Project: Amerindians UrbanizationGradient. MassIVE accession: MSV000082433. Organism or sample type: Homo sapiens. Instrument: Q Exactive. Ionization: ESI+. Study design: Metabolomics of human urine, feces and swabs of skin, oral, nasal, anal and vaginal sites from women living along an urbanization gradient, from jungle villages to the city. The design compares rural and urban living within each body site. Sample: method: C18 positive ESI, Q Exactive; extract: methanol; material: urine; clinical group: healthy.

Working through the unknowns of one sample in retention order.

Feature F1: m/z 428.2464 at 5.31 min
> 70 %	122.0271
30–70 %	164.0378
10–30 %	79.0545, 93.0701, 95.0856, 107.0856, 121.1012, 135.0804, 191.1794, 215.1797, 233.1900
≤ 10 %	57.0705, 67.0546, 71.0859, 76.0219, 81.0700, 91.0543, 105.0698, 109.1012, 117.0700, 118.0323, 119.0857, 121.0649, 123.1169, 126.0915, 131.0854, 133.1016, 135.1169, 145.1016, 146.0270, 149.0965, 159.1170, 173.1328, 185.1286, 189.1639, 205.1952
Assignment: Ranked ion formulas (unconfirmed): C22H38NO5S+, score 0.86. If C22H38NO5S+: peaks explained: 233.1900 C16H25O+, 215.1797 C16H23+, 205.1952 C15H25+, 191.1794 C14H23+, 164.0378 C5H10NO3S+, 149.0965 C10H13O+, 146.0270 C5H8NO2S+, 145.1016 C11H13+, 135.1169 C10H15+, 135.0804 C9H11O+, 133.1016 C10H13+, 131.0854 C10H11+, 122.0271 C3H8NO2S+, 121.1012 C9H13+, 121.0649 C8H9O+, 119.0857 C9H11+, 118.0323 C4H8NOS+, 109.1012 C8H13+, 107.0856 C8H11+, 95.0856 C7H11+, 93.0701 C7H9+, 81.0700 C6H9+, 79.0545 C6H7+, 76.0219 C2H6NS+, 67.0546 C5H7+. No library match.

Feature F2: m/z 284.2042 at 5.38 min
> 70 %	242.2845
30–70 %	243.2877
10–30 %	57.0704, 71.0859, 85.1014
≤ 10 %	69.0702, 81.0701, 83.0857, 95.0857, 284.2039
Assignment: By mass alone: 85.1014 C6H13+, 71.0859 C5H11+, 57.0704 C4H9+. Formula: undetermined. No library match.

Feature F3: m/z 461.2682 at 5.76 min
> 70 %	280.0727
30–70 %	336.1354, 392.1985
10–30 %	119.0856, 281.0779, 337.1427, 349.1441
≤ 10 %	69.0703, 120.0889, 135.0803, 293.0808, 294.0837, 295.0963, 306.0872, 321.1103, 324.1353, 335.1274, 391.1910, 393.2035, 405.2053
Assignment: Ranked ion formulas (unconfirmed): C30H37O4+, score 0.83; C22H41N2O6S+, score 0.08. If C30H37O4+: peaks explained: 349.1441 C22H21O4+, 337.1427 C21H21O4+, 335.1274 C21H19O4+, 295.0963 C18H15O4+, 293.0808 C18H13O4+, 119.0856 C9H11+. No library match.

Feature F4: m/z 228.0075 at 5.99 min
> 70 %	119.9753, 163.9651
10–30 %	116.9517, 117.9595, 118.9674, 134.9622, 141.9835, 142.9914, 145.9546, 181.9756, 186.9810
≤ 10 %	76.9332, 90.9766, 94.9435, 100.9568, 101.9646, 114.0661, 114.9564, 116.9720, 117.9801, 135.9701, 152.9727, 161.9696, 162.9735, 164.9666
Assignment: Likely inorganic or metal-containing ion.

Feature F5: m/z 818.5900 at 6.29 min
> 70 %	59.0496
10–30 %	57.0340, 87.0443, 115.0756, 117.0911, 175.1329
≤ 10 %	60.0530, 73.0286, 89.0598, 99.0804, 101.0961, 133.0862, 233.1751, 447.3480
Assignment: By mass alone: 117.0911 C6H13O2+, 115.0756 C6H11O2+, 87.0443 C4H7O2+, 73.0286 C3H5O2+, 59.0496 C3H7O+, 57.0340 C3H5O+. Formula: undetermined. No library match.

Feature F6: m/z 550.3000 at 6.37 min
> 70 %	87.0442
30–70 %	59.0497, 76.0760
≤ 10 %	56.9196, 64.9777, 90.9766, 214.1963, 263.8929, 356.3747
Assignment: By mass alone: 87.0442 C4H7O2+, 76.0760 C3H10NO+, 59.0497 C3H7O+. Ranked ion formulas (unconfirmed): C29H44NO9+, score 0.48. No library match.

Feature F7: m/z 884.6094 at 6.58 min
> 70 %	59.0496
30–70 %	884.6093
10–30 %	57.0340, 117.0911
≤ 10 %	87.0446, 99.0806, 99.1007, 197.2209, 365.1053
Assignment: Likely the lipid Hex2Cer 34:1;O2 (C46H87NO13, [M+Na]+). A better scan would help confirm this.
Peak assignments: 57.0340 = C3H5O+; 59.0496 = C3H7O+; 87.0446 = C4H7O2+; 99.0806 = C6H11O+; 117.0911 = C6H13O2+; 365.1053 = C12H22NaO11+; 884.6093 = C46H87NNaO13+ (precursor)

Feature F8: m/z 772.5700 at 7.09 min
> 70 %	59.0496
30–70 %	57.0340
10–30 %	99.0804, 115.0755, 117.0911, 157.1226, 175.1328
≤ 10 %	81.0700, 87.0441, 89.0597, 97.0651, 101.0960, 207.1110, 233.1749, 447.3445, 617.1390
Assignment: By mass alone: 157.1226 C9H17O2+, 117.0911 C6H13O2+, 115.0755 C6H11O2+, 87.0441 C4H7O2+, 81.0700 C6H9+, 59.0496 C3H7O+, 57.0340 C3H5O+. Formula: undetermined. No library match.

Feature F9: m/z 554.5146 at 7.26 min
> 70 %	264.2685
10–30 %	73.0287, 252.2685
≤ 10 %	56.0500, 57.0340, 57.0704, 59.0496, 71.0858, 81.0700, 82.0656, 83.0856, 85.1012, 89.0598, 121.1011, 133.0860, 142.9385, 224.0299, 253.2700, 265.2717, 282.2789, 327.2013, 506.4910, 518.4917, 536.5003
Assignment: Ion C34H68NO4+, likely [M+H]+ of C34H67NO4; structure open. Likely class: Sphingolipids.
Peak assignments: 57.0704 = C4H9+; 71.0858 = C5H11+; 73.0287 = C3H5O2+; 252.2685 = C17H34N+; 264.2685 = C18H34N+; 282.2789 = C18H36NO+; 518.4917 = C34H64NO2+ (2 H2O lost)

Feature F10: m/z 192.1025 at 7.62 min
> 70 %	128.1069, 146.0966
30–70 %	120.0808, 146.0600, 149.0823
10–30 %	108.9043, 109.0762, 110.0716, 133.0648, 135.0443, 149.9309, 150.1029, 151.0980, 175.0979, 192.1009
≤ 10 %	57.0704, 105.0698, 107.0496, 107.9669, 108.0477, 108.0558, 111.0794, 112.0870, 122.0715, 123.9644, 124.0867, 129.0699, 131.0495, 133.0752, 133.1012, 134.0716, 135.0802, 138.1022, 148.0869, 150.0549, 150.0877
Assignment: Best ion formula, uncertain: C11H14NO2+. This spectrum alone may not be enough to confirm it.

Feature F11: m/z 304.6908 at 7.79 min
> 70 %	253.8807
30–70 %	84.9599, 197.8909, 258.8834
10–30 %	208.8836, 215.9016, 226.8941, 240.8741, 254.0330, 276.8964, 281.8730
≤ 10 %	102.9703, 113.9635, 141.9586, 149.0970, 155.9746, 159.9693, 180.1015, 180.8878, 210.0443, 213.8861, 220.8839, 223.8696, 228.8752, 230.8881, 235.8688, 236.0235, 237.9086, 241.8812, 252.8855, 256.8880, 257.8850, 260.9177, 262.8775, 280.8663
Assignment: Likely inorganic or metal-containing ion.

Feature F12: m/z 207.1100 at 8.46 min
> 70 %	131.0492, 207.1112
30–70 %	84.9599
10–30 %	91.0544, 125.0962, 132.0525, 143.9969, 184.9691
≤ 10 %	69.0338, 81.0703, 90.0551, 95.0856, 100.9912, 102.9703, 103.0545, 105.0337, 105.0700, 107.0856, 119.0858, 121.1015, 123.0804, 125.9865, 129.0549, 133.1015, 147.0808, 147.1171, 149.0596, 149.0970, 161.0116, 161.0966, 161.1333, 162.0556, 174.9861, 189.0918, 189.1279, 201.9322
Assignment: Best ion formula, uncertain: C9H16N2NaO2+. This ion alone may not settle the call. Some main peaks are unassigned, so the spectrum may be mixed.

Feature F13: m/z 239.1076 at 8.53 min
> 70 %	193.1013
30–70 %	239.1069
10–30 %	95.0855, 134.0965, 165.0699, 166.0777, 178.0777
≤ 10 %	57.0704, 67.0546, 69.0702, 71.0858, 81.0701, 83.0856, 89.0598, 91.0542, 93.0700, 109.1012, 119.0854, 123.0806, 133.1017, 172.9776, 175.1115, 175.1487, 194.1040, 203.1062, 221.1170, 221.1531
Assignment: Ion C16H15O2+, likely [M+H]+ of C16H14O2; structure open.
Possible structures (probability): Cicloprofen, CC(C(=O)O)c1ccc2c(c1)Cc1ccccc1-2 as [M+H]+ (0.13); 2-[4-[hydroxy(phenyl)methyl]phenyl]propanoic acid, CC(C(=O)O)c1ccc(C(O)c2ccccc2)cc1 as [M+H-H2O]+ (0.05); not listed (0.82)
Peak assignments: 57.0704 = C4H9+; 67.0546 = C5H7+; 69.0702 = C5H9+; 81.0701 = C6H9+; 119.0854 = C9H11+; 165.0699 = C13H9+ (C3H6O2 lost); 166.0777 = C13H10+•; 178.0777 = C14H10+•; 193.1013 = C15H13+ (CH2O2 lost); 239.1069 = C16H15O2+ (precursor)
